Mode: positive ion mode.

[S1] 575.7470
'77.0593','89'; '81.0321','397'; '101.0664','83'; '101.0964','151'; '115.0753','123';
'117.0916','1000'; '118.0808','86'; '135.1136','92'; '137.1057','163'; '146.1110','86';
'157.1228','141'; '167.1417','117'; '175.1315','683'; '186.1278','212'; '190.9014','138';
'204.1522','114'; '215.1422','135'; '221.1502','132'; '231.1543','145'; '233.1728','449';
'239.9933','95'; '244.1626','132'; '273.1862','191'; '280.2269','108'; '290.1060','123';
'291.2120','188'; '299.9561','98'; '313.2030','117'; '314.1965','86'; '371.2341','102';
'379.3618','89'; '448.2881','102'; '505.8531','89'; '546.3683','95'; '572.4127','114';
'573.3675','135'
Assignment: By mass alone: 157.1228 C9H17O2+, 117.0916 C6H13O2+, 115.0753 C6H11O2+, 101.0964 C6H13O+, 77.0593 C3H9O2+. tR 538 s.

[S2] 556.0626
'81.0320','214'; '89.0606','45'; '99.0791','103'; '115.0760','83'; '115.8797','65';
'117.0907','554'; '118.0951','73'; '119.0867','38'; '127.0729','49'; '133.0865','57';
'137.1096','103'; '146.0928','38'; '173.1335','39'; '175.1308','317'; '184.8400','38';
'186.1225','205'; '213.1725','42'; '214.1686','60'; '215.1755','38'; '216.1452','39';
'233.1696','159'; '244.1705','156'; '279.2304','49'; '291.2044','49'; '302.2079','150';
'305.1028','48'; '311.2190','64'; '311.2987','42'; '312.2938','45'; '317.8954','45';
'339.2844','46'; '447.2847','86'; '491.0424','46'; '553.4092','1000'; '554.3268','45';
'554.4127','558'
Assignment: By mass alone: 133.0865 C6H13O3+, 115.0760 C6H11O2+. tR 529 s.

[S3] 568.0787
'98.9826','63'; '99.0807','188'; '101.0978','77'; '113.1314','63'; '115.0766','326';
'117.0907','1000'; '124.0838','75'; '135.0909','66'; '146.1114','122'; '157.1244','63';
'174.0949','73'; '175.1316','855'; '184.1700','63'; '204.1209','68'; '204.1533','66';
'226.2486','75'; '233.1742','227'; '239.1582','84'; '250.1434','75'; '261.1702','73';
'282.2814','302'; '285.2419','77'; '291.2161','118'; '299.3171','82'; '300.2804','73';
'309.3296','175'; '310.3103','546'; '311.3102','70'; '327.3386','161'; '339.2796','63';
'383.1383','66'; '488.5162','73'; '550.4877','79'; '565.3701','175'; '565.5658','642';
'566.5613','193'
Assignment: By mass alone: 135.0909 C8H11N2+, 113.1314 C8H17+, 99.0807 C6H11O+. tR 541 s.

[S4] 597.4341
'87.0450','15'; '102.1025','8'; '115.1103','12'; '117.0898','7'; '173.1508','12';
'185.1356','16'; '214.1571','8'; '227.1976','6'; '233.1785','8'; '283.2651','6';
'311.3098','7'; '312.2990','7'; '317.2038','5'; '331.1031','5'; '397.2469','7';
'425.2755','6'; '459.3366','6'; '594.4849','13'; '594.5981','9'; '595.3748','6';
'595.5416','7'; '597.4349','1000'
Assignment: Best ion formula, uncertain: C32H62NaO8+. This ion alone may not settle the call. tR 523 s.

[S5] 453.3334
'98.9850','73'; '111.0791','22'; '117.0911','16'; '125.1306','22'; '175.0981','22';
'186.1113','20'; '187.0357','480' C9H8NaO3+; '188.0400','36'; '189.0441','21'; '191.0939','16';
'205.0437','17'; '211.1163','15'; '213.1074','20'; '255.2064','18'; '256.2973','19';
'267.1806','27'; '309.2359','19'; '309.2641','19'; '339.1486','18'; '339.3155','15';
'407.1854','27'; '453.3340','1000' C28H46NaO3+ precursor
Assignment: Best ion formula, uncertain: C28H46NaO3+. This ion alone may not settle the call. tR 536 s.

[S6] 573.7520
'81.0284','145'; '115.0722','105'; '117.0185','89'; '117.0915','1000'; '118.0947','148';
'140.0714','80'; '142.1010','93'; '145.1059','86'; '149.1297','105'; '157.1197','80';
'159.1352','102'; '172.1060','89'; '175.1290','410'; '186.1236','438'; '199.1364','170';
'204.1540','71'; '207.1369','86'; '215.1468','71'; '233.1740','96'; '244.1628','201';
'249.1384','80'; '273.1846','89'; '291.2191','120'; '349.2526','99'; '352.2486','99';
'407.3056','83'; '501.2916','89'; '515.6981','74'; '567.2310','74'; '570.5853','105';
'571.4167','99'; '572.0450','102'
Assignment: By mass alone: 117.0915 C6H13O2+, 117.0185 C4H5O4+. tR 540 s.

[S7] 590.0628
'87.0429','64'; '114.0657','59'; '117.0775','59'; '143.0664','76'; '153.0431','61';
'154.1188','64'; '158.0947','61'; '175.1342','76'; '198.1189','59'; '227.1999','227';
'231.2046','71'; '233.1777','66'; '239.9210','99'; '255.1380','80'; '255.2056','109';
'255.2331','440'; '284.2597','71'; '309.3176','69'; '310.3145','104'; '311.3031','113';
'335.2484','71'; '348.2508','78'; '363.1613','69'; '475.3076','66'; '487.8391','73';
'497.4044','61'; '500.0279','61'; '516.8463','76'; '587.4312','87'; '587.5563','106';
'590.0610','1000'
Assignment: Reads as inorganic or metal-containing ion. A better scan would help confirm this. tR 542 s.

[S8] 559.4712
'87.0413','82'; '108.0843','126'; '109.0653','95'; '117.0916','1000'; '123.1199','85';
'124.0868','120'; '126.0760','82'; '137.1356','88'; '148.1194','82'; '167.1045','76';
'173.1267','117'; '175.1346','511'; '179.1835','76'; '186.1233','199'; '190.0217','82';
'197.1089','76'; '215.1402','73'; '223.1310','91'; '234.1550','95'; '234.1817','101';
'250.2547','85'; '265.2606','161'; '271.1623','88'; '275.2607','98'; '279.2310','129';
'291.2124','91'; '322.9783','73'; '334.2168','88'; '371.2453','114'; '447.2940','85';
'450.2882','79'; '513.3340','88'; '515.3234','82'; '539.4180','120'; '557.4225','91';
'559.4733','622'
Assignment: Best ion formula, uncertain: C36H63O4+. A better scan would help confirm this. tR 530 s.

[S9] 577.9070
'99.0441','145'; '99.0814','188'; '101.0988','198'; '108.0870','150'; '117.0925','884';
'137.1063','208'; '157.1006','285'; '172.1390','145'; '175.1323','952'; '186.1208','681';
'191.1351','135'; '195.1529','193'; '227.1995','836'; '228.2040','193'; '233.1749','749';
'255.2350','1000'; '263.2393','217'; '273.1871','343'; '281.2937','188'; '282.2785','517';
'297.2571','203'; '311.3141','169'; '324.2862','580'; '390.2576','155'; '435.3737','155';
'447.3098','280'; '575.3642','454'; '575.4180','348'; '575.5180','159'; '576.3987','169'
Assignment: By mass alone: 157.1006 C12H13+, 137.1063 C8H13N2+, 99.0441 C5H7O2+. tR 544 s.

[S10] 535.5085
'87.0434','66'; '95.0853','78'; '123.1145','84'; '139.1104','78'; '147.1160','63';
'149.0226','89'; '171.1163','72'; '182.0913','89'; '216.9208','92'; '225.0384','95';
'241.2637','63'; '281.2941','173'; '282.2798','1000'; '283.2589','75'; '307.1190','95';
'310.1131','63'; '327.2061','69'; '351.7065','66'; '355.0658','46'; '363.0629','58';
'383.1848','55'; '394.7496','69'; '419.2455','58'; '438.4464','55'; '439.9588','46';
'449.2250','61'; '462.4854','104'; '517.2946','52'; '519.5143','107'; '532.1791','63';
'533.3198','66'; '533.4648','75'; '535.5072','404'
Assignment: By mass alone: 171.1163 C13H15+, 147.1160 C11H15+, 95.0853 C7H11+, 87.0434 C4H7O2+. tR 532 s.

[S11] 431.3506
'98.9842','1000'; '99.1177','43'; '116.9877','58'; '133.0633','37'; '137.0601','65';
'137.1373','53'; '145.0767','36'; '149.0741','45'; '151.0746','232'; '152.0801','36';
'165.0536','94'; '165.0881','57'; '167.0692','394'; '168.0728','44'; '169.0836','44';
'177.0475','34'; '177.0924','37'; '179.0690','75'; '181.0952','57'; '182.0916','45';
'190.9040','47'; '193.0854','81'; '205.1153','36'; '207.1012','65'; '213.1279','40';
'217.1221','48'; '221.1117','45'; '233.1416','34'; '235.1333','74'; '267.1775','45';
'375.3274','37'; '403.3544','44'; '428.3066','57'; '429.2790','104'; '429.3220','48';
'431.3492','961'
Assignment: Best ion formula, uncertain: C28H47O3+. A better scan would help confirm this. tR 534 s.

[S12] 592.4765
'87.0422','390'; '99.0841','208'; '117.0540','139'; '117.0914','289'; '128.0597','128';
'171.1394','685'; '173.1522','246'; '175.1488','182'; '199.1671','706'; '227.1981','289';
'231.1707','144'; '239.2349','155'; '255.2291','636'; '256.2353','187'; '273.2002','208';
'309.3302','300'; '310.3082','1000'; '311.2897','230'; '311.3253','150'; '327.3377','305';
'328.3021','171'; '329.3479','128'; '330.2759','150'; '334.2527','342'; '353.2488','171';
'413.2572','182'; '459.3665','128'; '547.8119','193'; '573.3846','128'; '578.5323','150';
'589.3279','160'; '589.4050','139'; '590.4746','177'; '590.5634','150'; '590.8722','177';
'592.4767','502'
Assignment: Best ion formula, uncertain: C32H66NO8+. A better scan would help confirm this. Much of the strong signal is not assigned to this ion. tR 525 s.

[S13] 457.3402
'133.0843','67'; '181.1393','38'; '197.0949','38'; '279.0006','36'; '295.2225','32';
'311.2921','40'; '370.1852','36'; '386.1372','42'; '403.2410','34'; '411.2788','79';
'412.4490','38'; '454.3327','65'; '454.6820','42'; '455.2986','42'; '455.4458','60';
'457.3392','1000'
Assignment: Best ion formula, uncertain: C28H45N2O3+. A better scan would help confirm this. tR 541 s.

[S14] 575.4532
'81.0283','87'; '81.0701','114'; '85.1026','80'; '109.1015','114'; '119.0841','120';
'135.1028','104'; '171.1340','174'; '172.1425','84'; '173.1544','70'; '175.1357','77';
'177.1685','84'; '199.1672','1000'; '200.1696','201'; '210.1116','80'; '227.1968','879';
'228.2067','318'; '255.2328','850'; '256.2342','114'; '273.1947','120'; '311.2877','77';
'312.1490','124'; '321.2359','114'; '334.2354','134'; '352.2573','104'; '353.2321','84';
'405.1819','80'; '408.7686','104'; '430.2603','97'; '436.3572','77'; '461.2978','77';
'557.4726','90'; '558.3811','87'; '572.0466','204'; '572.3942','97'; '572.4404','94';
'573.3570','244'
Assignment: Best ion formula, uncertain: C32H63O8+. A better scan would help confirm this. Much of the strong signal is not assigned to this ion. tR 524 s.

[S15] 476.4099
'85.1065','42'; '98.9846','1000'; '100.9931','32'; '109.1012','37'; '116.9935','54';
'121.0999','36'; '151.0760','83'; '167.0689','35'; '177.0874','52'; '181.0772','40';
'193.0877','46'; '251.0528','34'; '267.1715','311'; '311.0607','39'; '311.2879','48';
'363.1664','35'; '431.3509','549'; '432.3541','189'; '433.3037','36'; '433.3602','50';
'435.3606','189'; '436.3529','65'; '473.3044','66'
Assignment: Best ion formula, uncertain: C30H54NO3+. A better scan would help confirm this. Much of the strong signal is not assigned to this ion. tR 537 s.

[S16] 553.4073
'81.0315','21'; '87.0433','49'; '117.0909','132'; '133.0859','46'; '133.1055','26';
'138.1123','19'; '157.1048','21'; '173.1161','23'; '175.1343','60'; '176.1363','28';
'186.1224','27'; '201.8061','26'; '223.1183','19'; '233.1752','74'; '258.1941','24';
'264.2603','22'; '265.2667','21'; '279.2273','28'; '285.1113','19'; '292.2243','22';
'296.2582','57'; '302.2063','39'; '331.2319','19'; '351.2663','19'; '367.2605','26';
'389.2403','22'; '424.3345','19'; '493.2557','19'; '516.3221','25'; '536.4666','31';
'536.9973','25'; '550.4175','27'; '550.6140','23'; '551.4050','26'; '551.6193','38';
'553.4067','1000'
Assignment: Best ion formula, uncertain: C30H58NaO7+. A better scan would help confirm this. tR 528 s.

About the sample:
Organism or sample type: Homo sapiens
Instrument: maXis impact HD
Material: stool (fecal swab)
Extract: 90% ethanol-water
Method: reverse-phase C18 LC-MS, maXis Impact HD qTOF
Study: American Gut Phase 1 - Metabolomics
